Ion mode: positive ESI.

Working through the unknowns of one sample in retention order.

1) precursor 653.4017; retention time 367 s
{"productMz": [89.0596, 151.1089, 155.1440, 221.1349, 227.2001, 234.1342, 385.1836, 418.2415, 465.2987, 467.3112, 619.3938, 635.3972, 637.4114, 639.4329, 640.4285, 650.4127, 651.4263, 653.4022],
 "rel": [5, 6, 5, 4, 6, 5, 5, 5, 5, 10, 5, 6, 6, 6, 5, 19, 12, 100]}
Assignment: Best ion formula, uncertain: C37H58NaO8+.

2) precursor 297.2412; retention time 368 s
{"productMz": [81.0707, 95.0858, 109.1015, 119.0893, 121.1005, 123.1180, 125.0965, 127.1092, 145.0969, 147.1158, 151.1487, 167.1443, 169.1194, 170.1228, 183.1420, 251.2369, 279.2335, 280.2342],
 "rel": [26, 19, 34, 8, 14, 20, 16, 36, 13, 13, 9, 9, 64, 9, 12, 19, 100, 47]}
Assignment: Composition C18H33O3+; not identified further. This scan alone may not settle the call.

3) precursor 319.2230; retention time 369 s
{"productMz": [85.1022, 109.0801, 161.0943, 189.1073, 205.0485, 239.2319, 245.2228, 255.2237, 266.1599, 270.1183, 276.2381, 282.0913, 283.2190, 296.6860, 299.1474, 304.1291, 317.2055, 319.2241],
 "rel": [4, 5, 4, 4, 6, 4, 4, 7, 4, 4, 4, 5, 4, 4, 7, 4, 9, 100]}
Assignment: Best ion formula, uncertain: C18H32NaO3+. Another ion of the same compound would help confirm this.

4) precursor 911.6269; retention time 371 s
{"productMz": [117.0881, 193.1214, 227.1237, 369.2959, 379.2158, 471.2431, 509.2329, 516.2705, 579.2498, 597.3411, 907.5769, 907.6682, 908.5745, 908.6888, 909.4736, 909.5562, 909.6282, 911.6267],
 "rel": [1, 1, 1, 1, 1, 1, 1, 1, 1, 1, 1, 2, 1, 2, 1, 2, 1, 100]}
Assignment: Best ion formula, uncertain: C45H92NaO16+. Another ion of the same compound would help confirm this.

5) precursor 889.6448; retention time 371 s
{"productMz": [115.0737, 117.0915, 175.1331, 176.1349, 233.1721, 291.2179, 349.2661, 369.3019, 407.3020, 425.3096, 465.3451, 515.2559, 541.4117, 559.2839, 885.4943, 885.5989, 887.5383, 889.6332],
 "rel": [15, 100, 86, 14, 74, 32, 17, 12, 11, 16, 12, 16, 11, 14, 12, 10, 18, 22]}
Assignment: [M+H]+ of C45H92O16, probably CC(O)COC(C)COC(C)COC(C)COC(C)COC(C)COC(C)COC(C)COC(C)COC(C)COC(C)COC(C)COC(C)COC(C)COC(C)CO.

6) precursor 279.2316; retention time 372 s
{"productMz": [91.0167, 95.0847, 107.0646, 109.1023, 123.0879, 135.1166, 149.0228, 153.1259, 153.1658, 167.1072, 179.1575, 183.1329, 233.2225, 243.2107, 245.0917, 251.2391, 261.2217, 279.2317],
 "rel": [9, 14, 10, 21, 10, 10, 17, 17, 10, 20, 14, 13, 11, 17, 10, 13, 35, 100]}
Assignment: Composition C18H31O2+; not identified further.

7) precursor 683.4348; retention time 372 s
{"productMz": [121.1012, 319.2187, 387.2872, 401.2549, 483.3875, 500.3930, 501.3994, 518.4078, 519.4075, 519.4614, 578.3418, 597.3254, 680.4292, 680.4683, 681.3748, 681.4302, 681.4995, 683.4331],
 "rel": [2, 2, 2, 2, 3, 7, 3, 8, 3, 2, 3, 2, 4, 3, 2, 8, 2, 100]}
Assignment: Best ion formula, uncertain: C37H63O11+. This scan alone may not settle the call.

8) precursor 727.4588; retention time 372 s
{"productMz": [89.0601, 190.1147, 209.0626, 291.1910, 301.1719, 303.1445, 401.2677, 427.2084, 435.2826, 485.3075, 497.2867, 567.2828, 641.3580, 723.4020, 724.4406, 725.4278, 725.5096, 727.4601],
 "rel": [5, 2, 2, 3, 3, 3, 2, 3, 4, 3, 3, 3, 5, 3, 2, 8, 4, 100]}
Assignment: Best ion formula, uncertain: C39H67O12+. This scan alone may not settle the call.

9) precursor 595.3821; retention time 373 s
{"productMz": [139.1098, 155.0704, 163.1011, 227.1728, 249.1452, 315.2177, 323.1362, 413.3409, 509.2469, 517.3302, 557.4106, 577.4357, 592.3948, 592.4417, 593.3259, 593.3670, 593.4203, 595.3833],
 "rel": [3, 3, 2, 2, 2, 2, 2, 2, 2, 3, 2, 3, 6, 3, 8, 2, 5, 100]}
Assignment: Best ion formula, uncertain: C33H55O9+. This scan alone may not settle the call.

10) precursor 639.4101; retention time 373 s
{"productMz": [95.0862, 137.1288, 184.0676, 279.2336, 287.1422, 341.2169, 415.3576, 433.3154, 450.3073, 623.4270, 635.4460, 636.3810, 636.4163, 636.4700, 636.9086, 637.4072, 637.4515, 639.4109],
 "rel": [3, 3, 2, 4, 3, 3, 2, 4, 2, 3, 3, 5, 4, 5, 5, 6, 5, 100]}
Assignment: Best ion formula, uncertain: C35H59O10+. This scan alone may not settle the call.

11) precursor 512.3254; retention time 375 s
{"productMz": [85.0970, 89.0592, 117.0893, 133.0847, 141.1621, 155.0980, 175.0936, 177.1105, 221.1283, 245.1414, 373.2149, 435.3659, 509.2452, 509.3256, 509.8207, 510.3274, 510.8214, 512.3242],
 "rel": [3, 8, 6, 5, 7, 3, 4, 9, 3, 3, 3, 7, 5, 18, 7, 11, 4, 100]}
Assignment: Fragments with one fitting formula: 89.0592 C4H9O2+. Commonly read as 89.0592 (polyethylene glycol unit), though other structures fit. No formula scored well. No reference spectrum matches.

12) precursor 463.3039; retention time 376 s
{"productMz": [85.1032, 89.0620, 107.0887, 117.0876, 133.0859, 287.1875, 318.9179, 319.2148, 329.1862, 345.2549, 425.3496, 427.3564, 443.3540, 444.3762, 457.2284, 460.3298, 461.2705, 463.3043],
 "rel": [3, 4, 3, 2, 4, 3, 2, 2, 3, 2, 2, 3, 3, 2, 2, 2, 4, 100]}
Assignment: Best ion formula, uncertain: C25H44NaO6+. Another ion of the same compound would help confirm this.

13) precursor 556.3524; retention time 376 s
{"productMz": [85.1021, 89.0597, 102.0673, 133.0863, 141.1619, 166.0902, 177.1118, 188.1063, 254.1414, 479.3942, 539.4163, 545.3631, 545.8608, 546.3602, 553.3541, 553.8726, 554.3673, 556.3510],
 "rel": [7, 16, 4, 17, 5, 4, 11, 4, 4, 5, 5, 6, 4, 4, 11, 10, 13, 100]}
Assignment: Fragments with one fitting formula: 89.0597 C4H9O2+. Commonly read as 89.0597 (polyethylene glycol unit), though other structures fit. No formula scored well. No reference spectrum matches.

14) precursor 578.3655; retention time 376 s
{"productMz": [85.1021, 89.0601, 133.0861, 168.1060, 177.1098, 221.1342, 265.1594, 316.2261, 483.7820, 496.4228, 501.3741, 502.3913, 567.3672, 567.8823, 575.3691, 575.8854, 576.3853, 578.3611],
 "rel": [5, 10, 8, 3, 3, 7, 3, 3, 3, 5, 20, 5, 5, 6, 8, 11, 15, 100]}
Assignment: Fragments with one fitting formula: 133.0861 C6H13O3+, 89.0601 C4H9O2+. Commonly read as 133.0861 (polyethylene glycol unit), 89.0601 (polyethylene glycol unit), though other structures fit. No formula scored well. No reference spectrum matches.

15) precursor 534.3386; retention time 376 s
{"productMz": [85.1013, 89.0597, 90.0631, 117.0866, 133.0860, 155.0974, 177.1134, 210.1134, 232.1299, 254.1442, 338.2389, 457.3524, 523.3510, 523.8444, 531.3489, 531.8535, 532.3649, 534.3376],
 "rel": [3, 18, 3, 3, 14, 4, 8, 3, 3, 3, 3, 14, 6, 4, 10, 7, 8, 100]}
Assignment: Fragments with one fitting formula: 133.0860 C6H13O3+, 89.0597 C4H9O2+, 85.1013 C6H13+. Commonly read as 133.0860 (polyethylene glycol unit), 89.0597 (polyethylene glycol unit), though other structures fit. No formula scored well. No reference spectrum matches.

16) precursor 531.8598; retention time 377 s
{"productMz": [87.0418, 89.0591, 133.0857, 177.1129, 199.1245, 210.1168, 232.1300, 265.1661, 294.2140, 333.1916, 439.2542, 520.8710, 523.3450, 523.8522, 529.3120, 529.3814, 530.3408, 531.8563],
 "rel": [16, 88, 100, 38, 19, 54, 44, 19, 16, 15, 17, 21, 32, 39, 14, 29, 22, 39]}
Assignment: Fragments with one fitting formula: 133.0857 C6H13O3+, 89.0591 C4H9O2+. Commonly read as 133.0857 (polyethylene glycol unit), 89.0591 (polyethylene glycol unit), though other structures fit. No formula scored well. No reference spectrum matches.

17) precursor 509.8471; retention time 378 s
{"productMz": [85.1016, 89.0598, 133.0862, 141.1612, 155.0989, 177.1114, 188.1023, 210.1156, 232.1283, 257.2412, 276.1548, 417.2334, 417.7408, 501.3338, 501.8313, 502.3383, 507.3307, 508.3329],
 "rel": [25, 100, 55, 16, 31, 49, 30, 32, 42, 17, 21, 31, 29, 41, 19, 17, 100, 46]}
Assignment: Fragments with one fitting formula: 133.0862 C6H13O3+, 89.0598 C4H9O2+, 85.1016 C6H13+. Commonly read as 133.0862 (polyethylene glycol unit), 89.0598 (polyethylene glycol unit), though other structures fit. No formula scored well. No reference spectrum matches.

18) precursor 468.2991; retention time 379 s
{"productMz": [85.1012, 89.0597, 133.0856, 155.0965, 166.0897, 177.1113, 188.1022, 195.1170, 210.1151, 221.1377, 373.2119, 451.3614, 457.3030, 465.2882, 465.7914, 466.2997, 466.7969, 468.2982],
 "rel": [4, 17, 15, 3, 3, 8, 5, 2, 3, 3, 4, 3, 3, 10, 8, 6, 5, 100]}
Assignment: Fragments with one fitting formula: 133.0856 C6H13O3+, 89.0597 C4H9O2+, 85.1012 C6H13+. Commonly read as 133.0856 (polyethylene glycol unit), 89.0597 (polyethylene glycol unit), though other structures fit. No formula scored well. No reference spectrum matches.

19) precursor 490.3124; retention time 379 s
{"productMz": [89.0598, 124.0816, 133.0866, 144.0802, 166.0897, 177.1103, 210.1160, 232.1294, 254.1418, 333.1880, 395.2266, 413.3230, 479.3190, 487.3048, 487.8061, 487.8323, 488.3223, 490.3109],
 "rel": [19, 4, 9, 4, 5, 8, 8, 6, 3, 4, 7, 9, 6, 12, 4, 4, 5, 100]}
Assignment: Fragments with one fitting formula: 144.0802 C10H10N+, 89.0598 C4H9O2+. Commonly read as 89.0598 (polyethylene glycol unit), though other structures fit. No formula scored well. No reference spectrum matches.

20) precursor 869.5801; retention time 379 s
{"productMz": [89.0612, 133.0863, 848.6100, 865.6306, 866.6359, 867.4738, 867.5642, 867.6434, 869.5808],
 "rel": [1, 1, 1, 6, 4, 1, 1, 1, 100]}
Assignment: Best ion formula, uncertain: C42H86NaO16+. Another ion of the same compound would help confirm this.

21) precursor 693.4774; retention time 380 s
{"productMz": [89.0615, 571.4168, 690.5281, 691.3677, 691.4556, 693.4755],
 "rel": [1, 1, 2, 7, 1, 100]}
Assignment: Best ion formula, uncertain: C34H70NaO12+. Another ion of the same compound would help confirm this.

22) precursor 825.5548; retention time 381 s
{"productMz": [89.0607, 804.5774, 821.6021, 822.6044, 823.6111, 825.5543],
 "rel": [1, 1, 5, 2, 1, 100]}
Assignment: Best ion formula, uncertain: C40H82NaO15+. Another ion of the same compound would help confirm this.

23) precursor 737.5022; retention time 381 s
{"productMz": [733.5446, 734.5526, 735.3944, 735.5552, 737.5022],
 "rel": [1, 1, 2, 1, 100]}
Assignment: Best ion formula, uncertain: C36H74NaO13+. This scan alone may not settle the call.

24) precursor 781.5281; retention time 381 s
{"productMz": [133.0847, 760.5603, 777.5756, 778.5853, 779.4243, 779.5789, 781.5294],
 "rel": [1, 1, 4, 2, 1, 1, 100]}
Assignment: Best ion formula, uncertain: C38H78NaO14+. Another ion of the same compound would help confirm this.

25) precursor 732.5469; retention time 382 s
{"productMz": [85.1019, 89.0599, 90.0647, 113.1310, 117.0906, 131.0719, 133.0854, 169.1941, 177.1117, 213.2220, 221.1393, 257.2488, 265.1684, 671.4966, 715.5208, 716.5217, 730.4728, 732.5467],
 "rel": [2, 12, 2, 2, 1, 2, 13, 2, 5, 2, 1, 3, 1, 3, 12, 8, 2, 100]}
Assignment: Tentatively CCCCCCCCCCCCOCCOCCOCCOCCOCCOCCOCCOCCOCCOCCOCCOCCO or a related isomer (C36H74O13, [M+NH4]+). Confidence 0.52.
Annotated peaks: m/z 85.1019 C6H13+ | m/z 89.0599 C4H9O2+ | m/z 117.0906 C6H13O2+ | m/z 133.0854 C6H13O3+ | m/z 169.1941 C12H25+ | m/z 177.1117 C8H17O4+ | m/z 221.1393 C13H19NO2+• | m/z 715.5208 C36H75O13+ | m/z 732.5467 precursor
Structure candidates for C36H74O13 [M+NH4]+, most likely first: CCCCCCCCCCCCOCCOCCOCCOCCOCCOCCOCCOCCOCCOCCOCCOCCO: 0.42 | other: 0.58
